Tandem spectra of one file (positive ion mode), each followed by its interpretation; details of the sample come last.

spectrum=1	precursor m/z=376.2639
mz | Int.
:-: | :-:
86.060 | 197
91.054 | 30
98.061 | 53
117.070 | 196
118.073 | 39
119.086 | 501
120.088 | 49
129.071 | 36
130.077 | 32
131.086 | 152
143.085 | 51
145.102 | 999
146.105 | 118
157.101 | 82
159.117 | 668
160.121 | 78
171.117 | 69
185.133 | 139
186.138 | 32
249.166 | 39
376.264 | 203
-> Best ion formula, uncertain: C26H34NO+. Estimated probability 0.58. Retention 447 s.
Annotated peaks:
86.060 C4H8NO+
98.061 C5H8NO+
117.070 C9H9+
119.086 C9H11+
131.086 C10H11+
143.085 C11H11+
145.102 C11H13+
157.101 C12H13+
159.117 C12H15+
171.117 C13H15+
185.133 C14H17+
376.264 precursor

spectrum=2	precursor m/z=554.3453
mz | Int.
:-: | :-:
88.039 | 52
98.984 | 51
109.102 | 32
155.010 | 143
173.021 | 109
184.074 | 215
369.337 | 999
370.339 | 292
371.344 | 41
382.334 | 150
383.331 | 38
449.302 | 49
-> Likely the lipid LPS 20:0 (C26H52NO9P, [M+H]+). Estimated probability 0.77. Retention 459 s.
Annotated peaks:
88.039 C3H6NO2+
98.984 H4O4P+
155.010 C3H8O5P+
173.021 C3H10O6P+
184.074 C5H15NO4P+
369.337 C23H45O3+
382.334 C23H44NO3+
449.302 C23H46O6P+

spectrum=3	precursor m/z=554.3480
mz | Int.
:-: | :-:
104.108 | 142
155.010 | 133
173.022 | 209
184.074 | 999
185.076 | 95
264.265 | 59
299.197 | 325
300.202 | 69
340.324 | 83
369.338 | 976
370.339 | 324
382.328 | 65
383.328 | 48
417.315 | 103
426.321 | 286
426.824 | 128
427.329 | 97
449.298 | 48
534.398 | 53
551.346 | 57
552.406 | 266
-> Tentatively the lipid LPS 20:0 (C26H52NO9P, [M+H]+). This scan alone may not settle the call. Estimated probability 0.70. Retention 467 s.
Annotated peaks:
155.010 C3H8O5P+
173.022 C3H10O6P+
184.074 C5H15NO4P+
369.338 C23H45O3+
417.315 C23H46O4P+

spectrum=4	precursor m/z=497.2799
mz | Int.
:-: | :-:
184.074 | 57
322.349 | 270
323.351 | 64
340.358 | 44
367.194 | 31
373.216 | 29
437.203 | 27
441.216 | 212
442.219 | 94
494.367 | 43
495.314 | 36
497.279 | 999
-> Best ion formula, uncertain: C24H41N4O5S+. This scan alone may not settle the call. Retention 470 s.

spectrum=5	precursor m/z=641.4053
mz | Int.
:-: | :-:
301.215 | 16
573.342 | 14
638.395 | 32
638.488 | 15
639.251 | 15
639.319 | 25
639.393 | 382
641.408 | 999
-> Candidate ion formulas, none certain: C38H57O8+ (51% of fragment height). Retention 498 s.

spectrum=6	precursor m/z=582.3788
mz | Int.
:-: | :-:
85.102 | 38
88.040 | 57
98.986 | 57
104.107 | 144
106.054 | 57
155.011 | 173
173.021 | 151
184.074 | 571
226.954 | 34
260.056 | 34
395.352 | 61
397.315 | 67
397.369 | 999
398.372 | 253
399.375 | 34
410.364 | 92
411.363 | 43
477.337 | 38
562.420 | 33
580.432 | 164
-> Tentatively the lipid LPS 22:0 (C28H56NO9P, [M+H]+). Estimated probability 0.65. Retention 513 s.
Annotated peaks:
88.040 C3H6NO2+
104.107 C5H14NO+
155.011 C3H8O5P+
173.021 C3H10O6P+
184.074 C5H15NO4P+
395.352 C25H47O3+
397.369 C25H49O3+
410.364 C25H48NO3+

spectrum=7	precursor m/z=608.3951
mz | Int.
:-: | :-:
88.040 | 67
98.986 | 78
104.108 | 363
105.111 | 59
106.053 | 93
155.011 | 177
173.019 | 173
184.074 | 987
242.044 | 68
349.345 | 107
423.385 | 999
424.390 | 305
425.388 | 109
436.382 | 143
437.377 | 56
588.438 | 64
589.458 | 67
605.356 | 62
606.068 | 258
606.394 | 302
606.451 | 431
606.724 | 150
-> Tentatively the lipid LPS 24:1 (C30H58NO9P, [M+H]+). Estimated probability 0.55. Retention 515 s.
Annotated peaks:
88.040 C3H6NO2+
104.108 C5H14NO+
155.011 C3H8O5P+
184.074 C5H15NO4P+
242.044 C6H13NO7P+
423.385 C27H51O3+
437.377 C24H54O4P+

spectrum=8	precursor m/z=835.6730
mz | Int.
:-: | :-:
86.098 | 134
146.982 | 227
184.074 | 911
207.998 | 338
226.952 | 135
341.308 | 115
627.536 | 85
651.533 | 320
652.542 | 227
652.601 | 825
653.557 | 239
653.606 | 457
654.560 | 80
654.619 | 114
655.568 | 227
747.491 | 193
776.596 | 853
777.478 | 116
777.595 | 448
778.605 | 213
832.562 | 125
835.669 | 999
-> Tentatively the lipid SM 44:5;O2 (C49H91N2O6P, [M+H]+). This scan alone may not settle the call. Estimated probability 0.63. Retention 518 s.
Annotated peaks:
184.074 C5H15NO4P+
652.542 C39H75NO4P+
653.557 C46H71NO+•
653.606 C48H77+
654.619 C44H80NO2+
776.596 C46H83NO6P+
777.595 C45H82N2O6P+
835.669 precursor

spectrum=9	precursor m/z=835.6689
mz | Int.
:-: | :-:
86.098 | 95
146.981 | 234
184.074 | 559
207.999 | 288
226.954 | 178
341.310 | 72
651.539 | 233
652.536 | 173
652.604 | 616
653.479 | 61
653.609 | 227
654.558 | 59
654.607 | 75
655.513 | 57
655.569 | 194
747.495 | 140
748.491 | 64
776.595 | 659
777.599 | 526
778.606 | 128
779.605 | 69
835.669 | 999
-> C47H93N2NaO6P+; most likely C47H93N2O6P as [M+Na]+. No structure assigned. Likely class: Sphingolipids. Estimated probability 0.89. Retention 526 s.
Annotated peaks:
207.999 C3H8NNaO6P+
651.539 C39H74NO4P+•
776.595 C44H84NNaO6P+
835.669 precursor

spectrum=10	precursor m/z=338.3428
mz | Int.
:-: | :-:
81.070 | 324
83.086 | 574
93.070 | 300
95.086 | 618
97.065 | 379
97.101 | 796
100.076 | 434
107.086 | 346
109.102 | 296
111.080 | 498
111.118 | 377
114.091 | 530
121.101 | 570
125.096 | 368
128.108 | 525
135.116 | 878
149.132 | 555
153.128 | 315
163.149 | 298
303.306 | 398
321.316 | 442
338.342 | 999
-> C22H44NO+; most likely C22H43NO as [M+H]+. No structure assigned. Likely class: Fatty Acyls. Estimated probability 0.97. Retention 549 s.
Annotated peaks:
81.070 C6H9+
83.086 C6H11+
93.070 C7H9+
95.086 C7H11+
97.065 C6H9O+
97.101 C7H13+
100.076 C5H10NO+
107.086 C8H11+
109.102 C8H13+
111.080 C7H11O+
111.118 C8H15+
114.091 C6H12NO+
121.101 C9H13+
125.096 C8H13O+
128.108 C7H14NO+
135.116 C10H15+
149.132 C11H17+
153.128 C10H17O+
163.149 C12H19+
303.306 C22H39+
321.316 C22H41O+
338.342 precursor

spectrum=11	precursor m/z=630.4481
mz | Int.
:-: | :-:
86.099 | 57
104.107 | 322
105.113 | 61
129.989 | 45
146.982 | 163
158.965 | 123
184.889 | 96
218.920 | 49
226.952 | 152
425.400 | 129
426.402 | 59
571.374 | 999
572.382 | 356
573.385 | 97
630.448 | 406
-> Likely the lipid LPC 24:0 (C32H66NO7P, [M+Na]+). Estimated probability 0.78. Retention 561 s.
Annotated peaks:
104.107 C5H14NO+
146.982 C2H5NaO4P+
425.400 C27H53O3+
571.374 C29H57NaO7P+
630.448 precursor

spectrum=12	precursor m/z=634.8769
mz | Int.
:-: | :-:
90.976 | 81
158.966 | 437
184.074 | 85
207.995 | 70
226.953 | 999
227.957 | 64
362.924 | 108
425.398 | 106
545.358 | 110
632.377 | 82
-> Likely inorganic or metal-containing ion. Estimated probability 0.80. Retention 582 s.

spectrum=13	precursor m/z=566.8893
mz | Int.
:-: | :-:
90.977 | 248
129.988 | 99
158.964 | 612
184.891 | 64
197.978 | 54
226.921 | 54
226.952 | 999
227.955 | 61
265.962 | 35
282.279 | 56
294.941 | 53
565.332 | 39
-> Likely inorganic or metal-containing ion. Estimated probability 0.80. Retention 607 s.

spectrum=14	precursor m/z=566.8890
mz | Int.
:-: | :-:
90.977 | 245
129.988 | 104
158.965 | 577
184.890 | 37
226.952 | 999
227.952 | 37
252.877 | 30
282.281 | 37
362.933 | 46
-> Likely inorganic or metal-containing ion. Estimated probability 0.80. Retention 609 s.

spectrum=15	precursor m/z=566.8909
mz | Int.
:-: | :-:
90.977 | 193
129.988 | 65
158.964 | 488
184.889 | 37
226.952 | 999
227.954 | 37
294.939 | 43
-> Likely inorganic or metal-containing ion. Estimated probability 0.80. Retention 611 s.

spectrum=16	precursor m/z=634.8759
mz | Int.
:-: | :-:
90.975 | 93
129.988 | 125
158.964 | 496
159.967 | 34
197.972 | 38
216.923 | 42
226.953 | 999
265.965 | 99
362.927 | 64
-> Likely inorganic or metal-containing ion. Estimated probability 0.80. Retention 614 s.

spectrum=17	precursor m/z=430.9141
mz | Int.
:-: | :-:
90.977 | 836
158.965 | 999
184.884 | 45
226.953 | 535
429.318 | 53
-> Probably not a sample metabolite as such: salt cluster ion, C6H6O12Na7+. Estimated probability 0.84. Retention 627 s.

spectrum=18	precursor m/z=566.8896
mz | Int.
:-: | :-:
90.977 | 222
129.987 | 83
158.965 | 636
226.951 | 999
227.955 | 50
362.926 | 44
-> Likely inorganic or metal-containing ion. Estimated probability 0.80. Retention 642 s.

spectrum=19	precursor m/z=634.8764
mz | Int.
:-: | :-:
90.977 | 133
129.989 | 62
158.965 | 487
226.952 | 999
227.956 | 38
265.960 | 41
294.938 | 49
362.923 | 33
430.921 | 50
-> Likely inorganic or metal-containing ion. Estimated probability 0.80. Retention 644 s.

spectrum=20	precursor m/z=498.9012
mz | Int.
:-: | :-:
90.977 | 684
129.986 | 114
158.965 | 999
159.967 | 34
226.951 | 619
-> Probably not a sample metabolite as such: salt cluster ion, C7H3O10F6Na6+. Estimated probability 0.96. Retention 645 s.

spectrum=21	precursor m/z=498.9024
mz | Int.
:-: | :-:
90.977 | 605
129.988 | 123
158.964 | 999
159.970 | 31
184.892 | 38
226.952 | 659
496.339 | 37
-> Probably not a sample metabolite as such: salt cluster ion, C7H3O10F6Na6+. Estimated probability 0.96. Retention 647 s.

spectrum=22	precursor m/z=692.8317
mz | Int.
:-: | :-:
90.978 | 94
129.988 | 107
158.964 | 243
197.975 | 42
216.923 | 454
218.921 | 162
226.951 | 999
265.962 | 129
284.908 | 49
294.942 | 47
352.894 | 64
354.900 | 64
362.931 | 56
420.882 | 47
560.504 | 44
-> Likely inorganic or metal-containing ion. Estimated probability 0.80. Retention 653 s.

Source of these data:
Organism: Mus musculus
Instrument: impact
Preparation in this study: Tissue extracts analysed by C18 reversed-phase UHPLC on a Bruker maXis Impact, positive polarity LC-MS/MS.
This injection: treatment: Candida colonization; material: vagina; method: C18 RP-UHPLC positive maXis Impact
